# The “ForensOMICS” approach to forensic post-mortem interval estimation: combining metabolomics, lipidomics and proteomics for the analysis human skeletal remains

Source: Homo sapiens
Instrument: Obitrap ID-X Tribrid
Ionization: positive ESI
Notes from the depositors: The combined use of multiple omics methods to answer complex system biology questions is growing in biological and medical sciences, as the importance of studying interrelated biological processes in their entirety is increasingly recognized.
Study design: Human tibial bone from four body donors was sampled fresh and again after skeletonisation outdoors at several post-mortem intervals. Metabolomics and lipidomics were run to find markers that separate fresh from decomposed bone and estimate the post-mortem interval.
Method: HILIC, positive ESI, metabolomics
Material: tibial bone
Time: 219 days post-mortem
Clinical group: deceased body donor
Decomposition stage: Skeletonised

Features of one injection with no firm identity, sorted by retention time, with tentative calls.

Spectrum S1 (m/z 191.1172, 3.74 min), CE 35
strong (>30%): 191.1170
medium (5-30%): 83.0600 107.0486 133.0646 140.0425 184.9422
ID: Ion C11H15N2O+, likely [M+H]+ of C11H14N2O; structure open. (p = 0.72).
Assigned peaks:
  83.0600 C4H7N2+
  107.0486 C7H7O+ loss of C4H8N2
  133.0646 C9H9O+ loss of C2H6N2
  191.1170 C11H15N2O+ precursor

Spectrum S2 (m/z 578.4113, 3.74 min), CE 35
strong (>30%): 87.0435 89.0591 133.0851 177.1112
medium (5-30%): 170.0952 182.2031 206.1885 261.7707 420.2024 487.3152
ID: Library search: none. No formula scored well. The spectrum may be mixed.

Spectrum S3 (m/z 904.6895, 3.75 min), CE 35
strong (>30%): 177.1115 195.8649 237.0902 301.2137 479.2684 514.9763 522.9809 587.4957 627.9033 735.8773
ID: Best ion formula, uncertain: C46H98NO15+. A better scan would help confirm this. Some main peaks are unassigned, so the spectrum may be mixed.

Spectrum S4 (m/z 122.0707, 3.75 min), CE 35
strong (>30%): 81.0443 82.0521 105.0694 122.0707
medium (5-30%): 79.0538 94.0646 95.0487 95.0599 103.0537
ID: Composition C6H8N3+; not identified further. The spectrum may be mixed.

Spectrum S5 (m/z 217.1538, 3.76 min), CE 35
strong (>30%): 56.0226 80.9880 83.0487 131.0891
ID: Composition C10H21N2O3+; not identified further. A better scan would help confirm this.

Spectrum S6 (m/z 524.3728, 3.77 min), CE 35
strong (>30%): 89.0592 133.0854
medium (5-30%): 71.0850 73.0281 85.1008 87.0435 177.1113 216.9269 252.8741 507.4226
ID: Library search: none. No formula scored well. The spectrum may be mixed.

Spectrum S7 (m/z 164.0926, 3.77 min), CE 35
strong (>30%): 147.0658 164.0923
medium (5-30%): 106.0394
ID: Ion C7H10N5+, likely [M+H]+ of C7H9N5; structure open. A better scan would help confirm this. (p = 0.93).
Assigned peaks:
  106.0394 C5H4N3+ loss of C2H6N2
  147.0658 C7H7N4+ loss of NH3
  164.0923 C7H10N5+ precursor

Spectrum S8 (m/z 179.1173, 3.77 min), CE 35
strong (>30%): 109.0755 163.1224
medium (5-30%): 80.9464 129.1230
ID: Best ion formula, uncertain: C10H15N2O+.

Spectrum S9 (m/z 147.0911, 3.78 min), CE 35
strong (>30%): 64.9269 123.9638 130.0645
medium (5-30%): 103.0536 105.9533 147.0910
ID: Best ion formula, uncertain: C9H11N2+. Some main peaks are unassigned, so the spectrum may be mixed. The spectrum may be mixed.

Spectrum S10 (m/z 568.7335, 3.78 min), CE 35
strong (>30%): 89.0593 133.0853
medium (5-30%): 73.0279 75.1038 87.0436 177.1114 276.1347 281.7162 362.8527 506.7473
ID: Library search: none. No formula scored well. The spectrum may be mixed.

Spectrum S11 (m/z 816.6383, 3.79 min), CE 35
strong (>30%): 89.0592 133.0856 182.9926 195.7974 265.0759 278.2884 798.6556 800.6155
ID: Best ion formula, uncertain: C42H90NO13+. A better scan would help confirm this.

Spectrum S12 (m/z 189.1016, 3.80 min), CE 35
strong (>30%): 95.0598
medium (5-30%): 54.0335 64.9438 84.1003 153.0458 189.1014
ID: Ion C11H13N2O+, likely [M+H]+ of C11H12N2O; structure open. (p = 0.87).
Assigned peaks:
  54.0335 C3H4N+
  95.0598 C5H7N2+ loss of C6H6O
  189.1014 C11H13N2O+ precursor

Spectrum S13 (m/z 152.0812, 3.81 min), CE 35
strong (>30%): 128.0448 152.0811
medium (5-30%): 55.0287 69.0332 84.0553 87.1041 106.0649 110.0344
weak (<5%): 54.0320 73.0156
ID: Ion C7H10N3O+, likely [M+H]+ of C7H9N3O; structure open.

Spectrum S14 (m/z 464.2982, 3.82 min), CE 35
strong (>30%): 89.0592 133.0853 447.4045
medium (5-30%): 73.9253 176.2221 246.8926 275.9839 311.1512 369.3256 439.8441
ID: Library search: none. No formula scored well.

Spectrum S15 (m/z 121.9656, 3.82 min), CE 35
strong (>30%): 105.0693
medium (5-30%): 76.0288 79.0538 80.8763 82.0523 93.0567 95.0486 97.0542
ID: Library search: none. No formula scored well. The spectrum may be mixed.

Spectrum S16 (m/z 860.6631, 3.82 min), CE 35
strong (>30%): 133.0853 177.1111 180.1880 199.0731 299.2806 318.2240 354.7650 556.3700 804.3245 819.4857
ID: Best ion formula, uncertain: C44H94NO14+. A better scan would help confirm this.

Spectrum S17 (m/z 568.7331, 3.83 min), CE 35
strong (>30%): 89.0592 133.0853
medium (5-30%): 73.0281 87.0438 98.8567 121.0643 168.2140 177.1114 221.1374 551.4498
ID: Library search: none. No formula scored well. The spectrum may be mixed.

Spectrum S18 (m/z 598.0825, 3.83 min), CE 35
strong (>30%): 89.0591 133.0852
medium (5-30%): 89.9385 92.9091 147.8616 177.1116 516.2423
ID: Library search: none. No formula scored well. The spectrum may be mixed.

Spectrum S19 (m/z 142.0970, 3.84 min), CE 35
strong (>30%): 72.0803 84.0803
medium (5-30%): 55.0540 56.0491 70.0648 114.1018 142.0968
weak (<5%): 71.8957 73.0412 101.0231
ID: Ion C6H12N3O+, likely [M+H]+ of C6H11N3O; structure open. (p = 0.88) The spectrum may be mixed.
Chance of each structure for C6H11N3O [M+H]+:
  2-amino-4-propan-2-yl-1,4-dihydroimidazol-5-one, CC(C)C1N=C(N)NC1=O 0.04
  2-amino-4-propyl-1,4-dihydroimidazol-5-one, CCCC1N=C(N)NC1=O 0.03
  4-amino-5-ethyl-5-methyl-1H-imidazol-2-one, CCC1(C)NC(=O)N=C1N 0.03
  2-amino-4-ethyl-4-methyl-1H-imidazol-5-one, CCC1(C)N=C(N)NC1=O 0.03
  none of these 0.87
Assigned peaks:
  55.0540 C4H7+ loss of C2H5N3O
  56.0491 C3H6N+ loss of C3H6N2O
  70.0648 C4H8N+ loss of C2H4N2O
  72.0803 C4H10N+ loss of C2H2N2O
  84.0803 C5H10N+ loss of CH2N2O
  114.1018 C5H12N3+ loss of CO
  142.0968 C6H12N3O+ precursor

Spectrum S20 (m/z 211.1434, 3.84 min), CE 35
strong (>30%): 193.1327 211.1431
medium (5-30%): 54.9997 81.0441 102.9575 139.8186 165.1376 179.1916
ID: Ion C11H19N2O2+, likely [M+H]+ of C11H18N2O2; structure open. Likely class: Fatty Acyls. A better scan would help confirm this. (p = 0.93).
Chance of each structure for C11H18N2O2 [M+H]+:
  8-(1H-imidazol-5-yl)octanoic acid, O=C(O)CCCCCCCc1cnc[nH]1 0.40
  none of these 0.60
Assigned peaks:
  81.0441 C4H5N2+
  165.1376 C10H17N2+ loss of CH2O2
  193.1327 C11H17N2O+ loss of H2O
  211.1431 C11H19N2O2+ precursor

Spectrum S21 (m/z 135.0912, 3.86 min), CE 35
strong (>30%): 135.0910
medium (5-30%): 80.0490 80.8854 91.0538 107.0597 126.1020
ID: Ion C8H11N2+, likely [M+H]+ of C8H10N2; structure open. (p = 0.85).
Chance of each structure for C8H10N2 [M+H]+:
  1-azabicyclo[2.2.2]oct-2-ene-2-carbonitrile, N#CC1=CC2CCN1CC2 0.07
  2-propylidene-1,3-diazepine, CCC=C1N=CC=CC=N1 0.04
  1-ethyl-5-ethynyl-4-methylpyrazole, C#Cc1c(C)cnn1CC 0.03
  none of these 0.86
Assigned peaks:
  80.0490 C5H6N+ loss of C3H5N
  91.0538 C7H7+ loss of CH4N2
  107.0597 C6H7N2+ loss of C2H4
  135.0910 C8H11N2+ precursor

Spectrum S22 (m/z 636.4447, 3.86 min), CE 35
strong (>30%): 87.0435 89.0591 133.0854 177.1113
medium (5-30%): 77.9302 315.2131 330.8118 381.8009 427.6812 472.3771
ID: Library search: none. No formula scored well. The spectrum may be mixed.

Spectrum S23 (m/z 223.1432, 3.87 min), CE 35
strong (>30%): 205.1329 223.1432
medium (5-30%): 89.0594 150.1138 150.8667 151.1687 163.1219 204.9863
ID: Best ion formula, uncertain: C12H19N2O2+. (p = 0.86).
Assigned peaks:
  150.1138 C9H14N2+•
  163.1219 C10H15N2+ loss of C2H4O2
  205.1329 C12H17N2O+ loss of H2O
  223.1432 C12H19N2O2+ precursor

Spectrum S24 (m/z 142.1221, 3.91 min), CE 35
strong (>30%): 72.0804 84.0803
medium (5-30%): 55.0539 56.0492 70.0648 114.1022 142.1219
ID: [M+H]+ of C8H15NO; best candidate, uncertain: Pelletierine, CC(=O)CC1CCCCN1. (p = 0.66) The spectrum may be mixed.
Chance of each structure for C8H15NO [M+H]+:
  Pelletierine, CC(=O)CC1CCCCN1 0.66
  none of these 0.34
Assigned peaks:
  55.0539 C4H7+ loss of C4H9NO
  56.0492 C3H6N+ loss of C5H10O
  70.0648 C4H8N+ loss of C4H8O
  72.0804 C4H10N+ loss of C4H6O
  84.0803 C5H10N+ loss of C3H6O
  142.1219 C8H16NO+ precursor

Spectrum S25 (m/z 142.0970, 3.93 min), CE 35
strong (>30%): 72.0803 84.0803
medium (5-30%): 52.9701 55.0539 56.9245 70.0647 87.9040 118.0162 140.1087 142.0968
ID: Ion C6H12N3O+, likely [M+H]+ of C6H11N3O; structure open. (p = 0.85) The spectrum may be mixed.
Chance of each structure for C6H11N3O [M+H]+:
  2-amino-4-propan-2-yl-1,4-dihydroimidazol-5-one, CC(C)C1N=C(N)NC1=O 0.04
  2-amino-4-propyl-1,4-dihydroimidazol-5-one, CCCC1N=C(N)NC1=O 0.03
  4-amino-5-ethyl-5-methyl-1H-imidazol-2-one, CCC1(C)NC(=O)N=C1N 0.03
  2-amino-4-ethyl-4-methyl-1H-imidazol-5-one, CCC1(C)N=C(N)NC1=O 0.03
  none of these 0.87
Assigned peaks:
  55.0539 C4H7+ loss of C2H5N3O
  70.0647 C4H8N+ loss of C2H4N2O
  72.0803 C4H10N+ loss of C2H2N2O
  84.0803 C5H10N+ loss of CH2N2O
  142.0968 C6H12N3O+ precursor

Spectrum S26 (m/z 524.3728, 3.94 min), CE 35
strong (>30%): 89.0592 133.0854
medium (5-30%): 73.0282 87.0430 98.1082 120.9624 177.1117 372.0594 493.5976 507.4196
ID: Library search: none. No formula scored well. The spectrum may be mixed.

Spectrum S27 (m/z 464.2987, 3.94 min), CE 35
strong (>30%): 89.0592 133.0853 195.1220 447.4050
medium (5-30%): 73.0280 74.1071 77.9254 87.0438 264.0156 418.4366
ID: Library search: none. Candidate ion formulas, none certain: C26H42NO6+, score 0.49. The spectrum may be mixed.

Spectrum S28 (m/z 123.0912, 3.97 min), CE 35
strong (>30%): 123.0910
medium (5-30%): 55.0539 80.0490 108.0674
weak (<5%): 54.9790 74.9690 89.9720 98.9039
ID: [M+H]+ of C7H10N2; best candidate, uncertain: 2,3,5-Trimethylpyrazine, Cc1cnc(C)c(C)n1. (p = 0.52).
Chance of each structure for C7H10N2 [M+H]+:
  2,3,5-Trimethylpyrazine, Cc1cnc(C)c(C)n1 0.52
  2-ethyl-6-methylpyrazine, CCc1cncc(C)n1 0.17
  none of these 0.31
Assigned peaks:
  55.0539 C4H7+ loss of C3H4N2
  80.0490 C5H6N+ loss of C2H5N
  108.0674 C6H8N2+•
  123.0910 C7H11N2+ precursor

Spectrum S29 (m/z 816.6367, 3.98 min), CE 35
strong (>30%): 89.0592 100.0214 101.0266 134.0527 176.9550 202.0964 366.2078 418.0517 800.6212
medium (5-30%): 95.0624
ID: Best ion formula, uncertain: C42H90NO13+. A better scan would help confirm this.

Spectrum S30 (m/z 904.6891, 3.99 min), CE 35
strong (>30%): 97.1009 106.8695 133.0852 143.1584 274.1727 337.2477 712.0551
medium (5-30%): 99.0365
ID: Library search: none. No formula scored well.

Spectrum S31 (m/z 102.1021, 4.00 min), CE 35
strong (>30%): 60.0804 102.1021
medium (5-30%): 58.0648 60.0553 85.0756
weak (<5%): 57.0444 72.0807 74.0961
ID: [M+H]+ of C4H11N3; best candidate, uncertain: 2-propylguanidine, CCCN=C(N)N. (p = 0.53).
Chance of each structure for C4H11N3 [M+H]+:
  2-propylguanidine, CCCN=C(N)N 0.53
  none of these 0.47
Assigned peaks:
  57.0444 C2H5N2+ loss of C2H7N
  58.0648 C3H8N+ loss of CH4N2
  60.0804 C3H10N+ loss of CH2N2
  85.0756 C4H9N2+ loss of NH3
  102.1021 C4H12N3+ precursor

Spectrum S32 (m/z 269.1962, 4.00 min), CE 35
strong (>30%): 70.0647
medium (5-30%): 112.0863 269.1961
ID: Best ion formula, uncertain: C13H25N4O2+. A better scan would help confirm this. (p = 0.69).
Assigned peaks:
  70.0647 C4H8N+
  112.0863 C5H10N3+
  269.1961 C13H25N4O2+ precursor

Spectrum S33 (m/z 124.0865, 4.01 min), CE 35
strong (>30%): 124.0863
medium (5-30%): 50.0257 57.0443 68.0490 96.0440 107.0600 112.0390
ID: Ion C6H10N3+, likely [M+H]+ of C6H9N3; structure open. (p = 0.79).
Chance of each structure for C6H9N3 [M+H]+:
  benzene-1,3,5-triamine, Nc1cc(N)cc(N)c1 0.12
  1,3,5-triazatetracyclo[3.3.1.03,9.07,9]nonane, C1C2CN3CN4CN1C234 0.03
  none of these 0.85
Assigned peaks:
  57.0443 C2H5N2+ loss of C4H5N
  68.0490 C4H6N+ loss of C2H4N2
  107.0600 C6H7N2+ loss of NH3
  124.0863 C6H10N3+ precursor

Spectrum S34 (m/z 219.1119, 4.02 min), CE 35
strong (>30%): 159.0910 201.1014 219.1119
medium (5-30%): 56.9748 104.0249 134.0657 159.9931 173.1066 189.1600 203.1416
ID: [M+H]+ of C12H14N2O2; best candidate, uncertain: N-Acetylserotonin, CC(=O)NCCc1c[nH]c2ccc(O)cc12. (p = 0.53).
Chance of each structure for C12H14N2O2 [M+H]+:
  N-Acetylserotonin, CC(=O)NCCc1c[nH]c2ccc(O)cc12 0.53
  none of these 0.47
Assigned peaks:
  159.0910 C10H11N2+ loss of C2H4O2
  173.1066 C11H13N2+ loss of CH2O2
  201.1014 C12H13N2O+ loss of H2O
  219.1119 C12H15N2O2+ precursor
